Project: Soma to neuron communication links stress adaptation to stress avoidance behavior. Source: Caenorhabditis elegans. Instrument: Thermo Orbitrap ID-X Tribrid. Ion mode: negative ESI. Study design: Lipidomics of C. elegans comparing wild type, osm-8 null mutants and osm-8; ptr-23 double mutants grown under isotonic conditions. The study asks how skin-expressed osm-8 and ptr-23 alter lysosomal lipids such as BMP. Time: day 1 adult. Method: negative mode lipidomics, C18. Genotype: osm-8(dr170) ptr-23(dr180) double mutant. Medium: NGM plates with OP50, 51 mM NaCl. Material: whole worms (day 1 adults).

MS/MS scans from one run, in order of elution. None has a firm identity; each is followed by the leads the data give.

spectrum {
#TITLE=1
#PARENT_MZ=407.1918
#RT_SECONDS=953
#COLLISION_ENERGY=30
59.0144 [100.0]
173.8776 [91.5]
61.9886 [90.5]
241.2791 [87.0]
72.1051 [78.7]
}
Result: Ion formula C18H31O10-; adduct and structure open. Much of the strong signal is not assigned to this ion.

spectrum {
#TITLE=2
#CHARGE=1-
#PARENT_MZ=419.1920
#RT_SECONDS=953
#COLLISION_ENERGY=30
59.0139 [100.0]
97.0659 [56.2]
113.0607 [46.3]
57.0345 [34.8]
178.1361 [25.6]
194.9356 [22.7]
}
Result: Best ion formula, uncertain: C19H31O10-. A better scan would help confirm this. The spectrum may be mixed.
Peak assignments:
- 178.1361 C12H18O-•
- 113.0607 C6H9O2-
- 97.0659 C6H9O-
- 59.0139 C2H3O2-
- 57.0345 C3H5O-

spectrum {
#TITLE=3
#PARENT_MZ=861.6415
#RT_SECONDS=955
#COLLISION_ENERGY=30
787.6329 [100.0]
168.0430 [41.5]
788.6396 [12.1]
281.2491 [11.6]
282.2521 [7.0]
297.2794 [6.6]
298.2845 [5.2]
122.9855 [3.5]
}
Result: Best ion formula, uncertain: C47H91NO10P-. The selected precursor is its M+1 isotope peak. The spectrum may be mixed.

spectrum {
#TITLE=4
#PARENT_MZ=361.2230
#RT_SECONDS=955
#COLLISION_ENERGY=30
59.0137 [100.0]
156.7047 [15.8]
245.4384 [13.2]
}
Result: Ion formula C18H33O7-; adduct and structure open. A better scan would help confirm this. The spectrum may be mixed.
Peak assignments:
- 59.0137 C2H3O2-

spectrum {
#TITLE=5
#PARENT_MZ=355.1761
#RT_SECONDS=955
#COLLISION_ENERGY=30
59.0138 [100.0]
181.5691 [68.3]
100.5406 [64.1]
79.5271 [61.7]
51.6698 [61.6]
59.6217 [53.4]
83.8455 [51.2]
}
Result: Best ion formula, uncertain: C18H27O7-. A better scan would help confirm this. Much of the strong signal is not assigned to this ion. The spectrum may be mixed.

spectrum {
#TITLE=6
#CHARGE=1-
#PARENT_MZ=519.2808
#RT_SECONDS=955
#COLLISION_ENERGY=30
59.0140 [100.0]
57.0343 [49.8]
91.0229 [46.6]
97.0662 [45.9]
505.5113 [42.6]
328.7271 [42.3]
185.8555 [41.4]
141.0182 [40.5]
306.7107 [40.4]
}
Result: Best ion formula, uncertain: C25H43O11-. This ion alone may not settle the call.

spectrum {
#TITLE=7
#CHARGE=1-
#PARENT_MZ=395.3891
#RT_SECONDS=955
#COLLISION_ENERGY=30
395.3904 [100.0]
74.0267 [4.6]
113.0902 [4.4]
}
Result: Ion formula C26H51O2-; adduct and structure open. A better scan would help confirm this.

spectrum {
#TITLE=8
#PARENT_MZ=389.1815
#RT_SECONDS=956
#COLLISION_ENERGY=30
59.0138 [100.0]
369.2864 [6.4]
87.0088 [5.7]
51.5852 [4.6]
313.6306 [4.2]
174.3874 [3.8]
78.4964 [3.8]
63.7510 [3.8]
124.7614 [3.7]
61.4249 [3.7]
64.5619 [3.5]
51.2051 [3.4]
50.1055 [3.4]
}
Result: Best ion formula, uncertain: C18H29O9-. The spectrum may be mixed.
Peak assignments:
- 87.0088 C3H3O3-
- 59.0138 C2H3O2-

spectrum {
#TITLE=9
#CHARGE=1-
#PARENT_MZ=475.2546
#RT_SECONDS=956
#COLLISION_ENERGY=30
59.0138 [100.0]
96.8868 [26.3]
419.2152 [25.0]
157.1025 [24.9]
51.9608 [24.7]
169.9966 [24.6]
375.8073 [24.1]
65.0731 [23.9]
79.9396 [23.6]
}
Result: Ion formula C23H39O10-; adduct and structure open. A better scan would help confirm this. Much of the strong signal is not assigned to this ion.

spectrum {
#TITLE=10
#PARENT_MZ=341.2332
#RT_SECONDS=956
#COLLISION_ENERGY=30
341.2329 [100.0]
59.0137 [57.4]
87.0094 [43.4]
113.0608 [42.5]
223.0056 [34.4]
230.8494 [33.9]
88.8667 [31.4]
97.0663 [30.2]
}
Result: Best ion formula, uncertain: C19H33O5-. The spectrum may be mixed.
Peak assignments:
- 341.2329 C19H33O5- (precursor)
- 113.0608 C6H9O2-
- 97.0663 C6H9O-
- 87.0094 C3H3O3-
- 59.0137 C2H3O2-

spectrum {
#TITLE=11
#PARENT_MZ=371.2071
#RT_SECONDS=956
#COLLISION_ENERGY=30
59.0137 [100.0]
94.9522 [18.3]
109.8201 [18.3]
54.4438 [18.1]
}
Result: Ion formula C19H31O7-; adduct and structure open. A better scan would help confirm this. The spectrum may be mixed.
Peak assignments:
- 59.0137 C2H3O2-

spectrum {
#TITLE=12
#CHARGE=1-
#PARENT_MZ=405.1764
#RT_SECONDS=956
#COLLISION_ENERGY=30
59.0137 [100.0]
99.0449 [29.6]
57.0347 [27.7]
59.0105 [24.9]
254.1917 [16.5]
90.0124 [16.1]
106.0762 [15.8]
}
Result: Best ion formula, uncertain: C18H29O10-. The spectrum may be mixed.
Peak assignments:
- 99.0449 C5H7O2-
- 59.0137 C2H3O2-
- 57.0347 C3H5O-

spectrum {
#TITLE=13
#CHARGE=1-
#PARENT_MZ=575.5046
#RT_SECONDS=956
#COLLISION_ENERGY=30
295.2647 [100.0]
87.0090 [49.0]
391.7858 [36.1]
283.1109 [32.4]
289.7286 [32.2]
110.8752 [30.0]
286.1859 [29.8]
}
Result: Best ion formula, uncertain: C37H67O4-. The spectrum may be mixed.

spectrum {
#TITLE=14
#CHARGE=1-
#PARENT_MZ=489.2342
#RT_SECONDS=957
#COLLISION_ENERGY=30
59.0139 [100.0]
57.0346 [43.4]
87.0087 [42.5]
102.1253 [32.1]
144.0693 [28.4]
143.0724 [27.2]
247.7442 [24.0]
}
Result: Best ion formula, uncertain: C23H37O11-. A better scan would help confirm this. The spectrum may be mixed.
Peak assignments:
- 87.0087 C3H3O3-
- 59.0139 C2H3O2-
- 57.0346 C3H5O-

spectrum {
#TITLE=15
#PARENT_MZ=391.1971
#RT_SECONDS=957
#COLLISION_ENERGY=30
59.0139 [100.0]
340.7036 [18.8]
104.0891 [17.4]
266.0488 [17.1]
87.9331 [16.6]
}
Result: Best ion formula, uncertain: C18H31O9-.
Peak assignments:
- 59.0139 C2H3O2-

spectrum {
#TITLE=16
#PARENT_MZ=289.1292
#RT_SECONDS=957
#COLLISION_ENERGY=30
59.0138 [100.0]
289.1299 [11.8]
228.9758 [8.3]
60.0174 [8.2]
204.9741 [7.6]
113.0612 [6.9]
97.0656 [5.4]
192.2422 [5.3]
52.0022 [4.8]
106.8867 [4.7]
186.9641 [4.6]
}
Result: Ion formula C13H21O7-; adduct and structure open. A better scan would help confirm this. The spectrum may be mixed.
Peak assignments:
- 289.1299 C13H21O7- (precursor)
- 113.0612 C6H9O2- loss of C7H12O5
- 97.0656 C6H9O- loss of C7H12O6
- 59.0138 C2H3O2-
